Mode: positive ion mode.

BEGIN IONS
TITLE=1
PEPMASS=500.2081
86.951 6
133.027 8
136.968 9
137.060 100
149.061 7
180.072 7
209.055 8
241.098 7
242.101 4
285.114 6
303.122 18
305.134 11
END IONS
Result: Ion C23H34NO11+, likely [M+NH4]+ of C23H30O11; structure open. This scan alone may not settle the call. RT = 3.7 min.
Candidates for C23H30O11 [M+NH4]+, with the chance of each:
Hovetrichoside A, COc1cc(C(CO)C(OC2OC(CO)C(O)C(O)C2O)c2ccc(O)c(OC)c2)ccc1O: 10%
COc1cc(C(CO)C(O)c2ccc(OC3OC(CO)C(O)C(O)C3O)c(OC)c2)ccc1O: 10%
none of these: 80%
Assigned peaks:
m/z 137.060 C8H9O2+
m/z 242.101 C11H16NO5+
m/z 303.122 C17H19O5+

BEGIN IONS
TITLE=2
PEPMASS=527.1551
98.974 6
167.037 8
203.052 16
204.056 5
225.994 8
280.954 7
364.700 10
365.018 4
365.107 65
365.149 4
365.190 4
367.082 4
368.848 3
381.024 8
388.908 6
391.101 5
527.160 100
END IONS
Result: Ion C18H32NaO16+, likely [M+Na]+ of C18H32O16; structure open. Likely class: Organooxygen compounds. RT = 1.7 min.
Candidates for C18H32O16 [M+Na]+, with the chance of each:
Melezitose, OCC1OC(OC2C(O)C(CO)OC2(CO)OC2OC(CO)C(O)C(O)C2O)C(O)C(O)C1O: 11%
none of these: 89%
Assigned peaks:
m/z 203.052 C6H12NaO6+
m/z 367.082 C11H20NaO12+
m/z 527.160 precursor

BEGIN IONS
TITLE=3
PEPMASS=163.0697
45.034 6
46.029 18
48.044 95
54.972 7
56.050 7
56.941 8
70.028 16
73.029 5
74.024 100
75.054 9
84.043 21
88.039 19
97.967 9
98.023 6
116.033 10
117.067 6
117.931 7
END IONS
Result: Neutral losses: C2H5NO2 to 88.039. Formula candidates: C5H11N2O4+, score 0.71. If right, neutral C5H10N2O4, [M+H]+. If C5H11N2O4+: peaks explained: 117.067 C4H9N2O2+, 116.033 C4H6NO3+, 98.023 C4H4NO2+, 88.039 C3H6NO2+, 84.043 C4H6NO+, 75.054 C2H7N2O+, 74.024 C2H4NO2+, 73.029 C3H5O2+, 70.028 C3H4NO+, 56.050 C3H6N+, 48.044 CH6NO+, 46.029 CH4NO+, 45.034 C2H5O+. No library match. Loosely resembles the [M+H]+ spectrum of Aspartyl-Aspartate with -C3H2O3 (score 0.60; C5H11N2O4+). RT = 1.5 min

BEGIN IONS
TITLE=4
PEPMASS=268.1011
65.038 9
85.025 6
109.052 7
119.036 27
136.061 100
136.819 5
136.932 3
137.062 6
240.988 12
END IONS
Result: Likely Adenosine, Nc1ncnc2c1ncn2C1OC(CO)C(O)C1O (C10H13N5O4, [M+H]+). RT = 2.2 min.
Candidates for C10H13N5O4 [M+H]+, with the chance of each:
Adenosine, Nc1ncnc2c1ncn2C1OC(CO)C(O)C1O: 76%
none of these: 24%
Assigned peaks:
m/z 65.038 C5H5+
m/z 109.052 C4H5N4+
m/z 119.036 C5H3N4+

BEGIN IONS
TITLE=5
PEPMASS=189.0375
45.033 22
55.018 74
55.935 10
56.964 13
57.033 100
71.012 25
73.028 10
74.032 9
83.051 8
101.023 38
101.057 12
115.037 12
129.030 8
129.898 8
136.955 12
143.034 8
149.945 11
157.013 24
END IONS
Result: Ion C7H9O6+, likely [M+H]+ of C7H8O6; structure open. RT = 2.0 min.
Candidates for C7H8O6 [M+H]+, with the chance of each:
5-(1-hydroxy-2-methoxyethyl)oxolane-2,3,4-trione, COCC(O)C1OC(=O)C(=O)C1=O: 5%
COC1=C(O)C(=O)OC1C(=O)CO (in silico): 4%
COC(=O)C1OC(=O)C(O)=C1OC (in silico): 4%
none of these: 87%
Assigned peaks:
m/z 45.033 C2H5O+
m/z 55.018 C3H3O+
m/z 57.033 C3H5O+
m/z 71.012 C3H3O2+
m/z 73.028 C3H5O2+
m/z 101.023 C4H5O3+ (loss of C3H4O3)
m/z 143.034 C6H7O4+ (loss of CH2O2)
m/z 157.013 C6H5O5+ (loss of CH4O)

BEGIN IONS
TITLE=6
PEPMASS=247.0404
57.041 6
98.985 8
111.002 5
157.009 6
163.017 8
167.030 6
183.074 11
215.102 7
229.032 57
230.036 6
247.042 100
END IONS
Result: Ion C7H12NaO8+, likely [M+Na]+ of C7H12O8; structure open. Another ion of the same compound would help confirm this. RT = 1.6 min.
Assigned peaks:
m/z 229.032 C7H10NaO7+ (loss of H2O)
m/z 247.042 precursor

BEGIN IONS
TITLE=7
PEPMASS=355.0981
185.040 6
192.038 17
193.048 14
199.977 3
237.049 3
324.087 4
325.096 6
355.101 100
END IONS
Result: Best ion formula, uncertain: C14H20NaO9+. This scan alone may not settle the call. RT = 3.3 min

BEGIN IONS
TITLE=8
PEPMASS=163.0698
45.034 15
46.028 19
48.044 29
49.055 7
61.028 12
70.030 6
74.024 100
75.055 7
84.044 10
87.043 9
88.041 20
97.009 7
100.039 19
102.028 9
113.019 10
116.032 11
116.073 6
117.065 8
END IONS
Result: Best ion formula, uncertain: C5H11N2O4+. This scan alone may not settle the call. RT = 1.6 min.
Candidates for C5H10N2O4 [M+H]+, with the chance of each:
CN(O)C(=O)CC(N)C(=O)O (in silico): 5%
2-amino-4-(methoxyamino)-4-oxobutanoic acid, CONC(=O)CC(N)C(=O)O: 5%
none of these: 90%
Assigned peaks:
m/z 45.034 C2H5O+
m/z 46.028 CH4NO+
m/z 48.044 CH6NO+
m/z 61.028 C2H5O2+
m/z 74.024 C2H4NO2+ (loss of C3H7NO2)
m/z 75.055 C2H7N2O+ (loss of C3H4O3)
m/z 84.044 C4H6NO+ (loss of CH5NO3)
m/z 87.043 C4H7O2+ (loss of CH4N2O2)
m/z 88.041 C3H6NO2+ (loss of C2H5NO2)
m/z 100.039 C4H6NO2+ (loss of CH5NO2)
m/z 117.065 C4H9N2O2+ (loss of CH2O2)

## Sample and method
Sample origin: Nepenthes x ventrata
Mass spectrometer: Bruker Daltonics maXis series
Study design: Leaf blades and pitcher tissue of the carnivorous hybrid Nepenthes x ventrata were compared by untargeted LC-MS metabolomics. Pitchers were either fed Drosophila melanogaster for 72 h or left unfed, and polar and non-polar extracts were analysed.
Sample metadata: material: leaf blade; time: 72 h; extract: polar (methanol buffer); treatment: fed Drosophila melanogaster; method: diluted 1:10 injection, positive mode
Study: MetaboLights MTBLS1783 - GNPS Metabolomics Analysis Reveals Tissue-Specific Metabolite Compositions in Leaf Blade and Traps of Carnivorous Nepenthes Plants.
